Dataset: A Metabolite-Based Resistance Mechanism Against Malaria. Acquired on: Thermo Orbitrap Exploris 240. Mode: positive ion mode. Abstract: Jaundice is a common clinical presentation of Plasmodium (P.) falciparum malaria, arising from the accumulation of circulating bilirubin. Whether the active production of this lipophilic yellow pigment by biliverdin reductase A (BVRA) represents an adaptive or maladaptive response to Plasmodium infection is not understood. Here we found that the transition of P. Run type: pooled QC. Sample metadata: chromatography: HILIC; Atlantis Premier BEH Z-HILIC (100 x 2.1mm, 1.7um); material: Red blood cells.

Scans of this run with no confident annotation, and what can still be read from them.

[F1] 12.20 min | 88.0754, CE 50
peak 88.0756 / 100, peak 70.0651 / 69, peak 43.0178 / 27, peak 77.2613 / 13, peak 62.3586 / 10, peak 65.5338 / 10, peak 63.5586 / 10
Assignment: Ion C4H10NO+, likely [M+H]+ of C4H9NO; structure open.
Ranked candidates for C4H9NO [M+H]+: 0.24 Dimethylacetamide, CC(=O)N(C)C; 0.07 3-aminobutan-2-one, CC(=O)C(C)N; 0.04 pyrrolidin-3-ol, OC1CCNC1; 0.03 2-(1-Aziridinyl)ethanol, OCCN1CC1; 0.62 not listed
Fragment ions: 43.0178 C2H3O+ (C2H7N lost); 70.0651 C4H8N+ (H2O lost); 88.0756 C4H10NO+ (precursor)

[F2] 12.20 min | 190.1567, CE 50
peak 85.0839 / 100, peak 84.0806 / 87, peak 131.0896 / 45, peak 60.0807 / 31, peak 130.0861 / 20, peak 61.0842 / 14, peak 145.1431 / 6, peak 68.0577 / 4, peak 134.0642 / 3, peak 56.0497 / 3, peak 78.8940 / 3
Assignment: Low-mass fragments fit 130.0861 C6H12NO2+, 84.0806 C5H10N+, 60.0807 C3H10N+. The spectrum may be mixed.

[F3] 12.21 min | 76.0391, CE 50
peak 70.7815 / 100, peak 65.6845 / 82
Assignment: Tentative composition C2H6NO2+. A better scan would help confirm this.

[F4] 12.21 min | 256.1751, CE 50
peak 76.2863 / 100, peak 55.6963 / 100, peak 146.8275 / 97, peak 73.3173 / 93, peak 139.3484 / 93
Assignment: Tentative composition C10H26NO6+. This ion alone may not settle the call. Much of the strong signal is not assigned to this ion.

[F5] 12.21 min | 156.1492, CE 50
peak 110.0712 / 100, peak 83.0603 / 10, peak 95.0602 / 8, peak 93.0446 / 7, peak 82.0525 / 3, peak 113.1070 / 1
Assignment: Tentative composition C8H18N3+. Much of the strong signal is not assigned to this ion. The spectrum may be mixed.

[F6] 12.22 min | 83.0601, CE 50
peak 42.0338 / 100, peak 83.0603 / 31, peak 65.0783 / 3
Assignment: Ion formula C4H7N2+; adduct and structure open. A better scan would help confirm this.
Fragment ions: 42.0338 C2H4N+ (C2H3N lost); 83.0603 C4H7N2+ (precursor)

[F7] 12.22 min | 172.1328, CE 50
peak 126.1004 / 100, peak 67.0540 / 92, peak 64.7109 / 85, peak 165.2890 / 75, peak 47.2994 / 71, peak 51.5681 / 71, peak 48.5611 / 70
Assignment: Ion formula C9H18NO2+; adduct and structure open. A better scan would help confirm this. Much of the strong signal is not assigned to this ion.

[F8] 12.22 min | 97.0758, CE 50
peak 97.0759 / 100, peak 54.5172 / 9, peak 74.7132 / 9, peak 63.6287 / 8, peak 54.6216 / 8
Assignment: Tentative composition C5H9N2+. May be an in-source fragment.

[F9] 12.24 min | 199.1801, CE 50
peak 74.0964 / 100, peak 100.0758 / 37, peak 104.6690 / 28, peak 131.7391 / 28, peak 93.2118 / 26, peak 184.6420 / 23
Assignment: Ion C11H23N2O+, likely [M+H]+ of C11H22N2O; structure open. Likely class: Organic carbonic acids and derivatives.
Ranked candidates for C11H22N2O [M+H]+: 0.22 3-cyclohexyl-1,1-diethylurea, CCN(CC)C(=O)NC1CCCCC1; 0.78 not listed
Fragment ions: 74.0964 C4H12N+; 100.0758 C5H10NO+ (C6H13N lost)

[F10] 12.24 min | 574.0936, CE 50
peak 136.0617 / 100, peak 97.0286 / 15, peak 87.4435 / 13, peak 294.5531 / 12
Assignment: Tentative composition C16H26N5O14P2+. Likely class: Purine nucleotides.
Fragment ions: 97.0286 C5H5O2+; 136.0617 C5H6N5+

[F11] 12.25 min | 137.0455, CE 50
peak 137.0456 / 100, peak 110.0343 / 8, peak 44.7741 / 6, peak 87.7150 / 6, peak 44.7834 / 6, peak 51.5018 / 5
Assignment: Ion formula C5H5N4O+; adduct and structure open. A better scan would help confirm this.

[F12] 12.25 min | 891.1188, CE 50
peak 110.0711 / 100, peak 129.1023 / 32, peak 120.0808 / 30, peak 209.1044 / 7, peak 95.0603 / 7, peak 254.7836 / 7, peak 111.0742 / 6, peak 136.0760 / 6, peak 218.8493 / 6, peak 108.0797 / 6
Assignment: Low-mass fragments fit 136.0760 C8H10NO+, 129.1023 C6H13N2O+, 120.0808 C8H10N+, 110.0711 C5H8N3+, 95.0603 C5H7N2+. The spectrum may be mixed.

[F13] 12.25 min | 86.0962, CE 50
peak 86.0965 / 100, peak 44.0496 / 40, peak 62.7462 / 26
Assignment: Ion C5H12N+, likely [M+H]+ of C5H11N; structure open. A better scan would help confirm this.
Ranked candidates: 0.28 Piperidine, C1CCNCC1 as [M+H]+; 0.05 4-aminopentan-2-ol, CC(N)CC(C)O as [M+H-H2O]+; 0.03 3-methylbutan-1-imine, CC(C)CC=N as [M+H]+; 0.64 not listed
Fragment ions: 44.0496 C2H6N+ (C3H6 lost); 86.0965 C5H12N+ (precursor)

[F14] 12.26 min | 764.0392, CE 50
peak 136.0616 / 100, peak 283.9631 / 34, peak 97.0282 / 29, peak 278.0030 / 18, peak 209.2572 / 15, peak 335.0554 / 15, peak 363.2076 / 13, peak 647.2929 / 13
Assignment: Low-mass fragments fit 136.0616 C5H6N5+, 97.0282 C5H5O2+.

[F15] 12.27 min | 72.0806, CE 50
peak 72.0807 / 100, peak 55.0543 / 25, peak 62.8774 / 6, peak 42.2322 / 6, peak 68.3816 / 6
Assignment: Ion formula C4H10N+; adduct and structure open. A better scan would help confirm this.
Fragment ions: 55.0543 C4H7+ (NH3 lost); 72.0807 C4H10N+ (precursor)
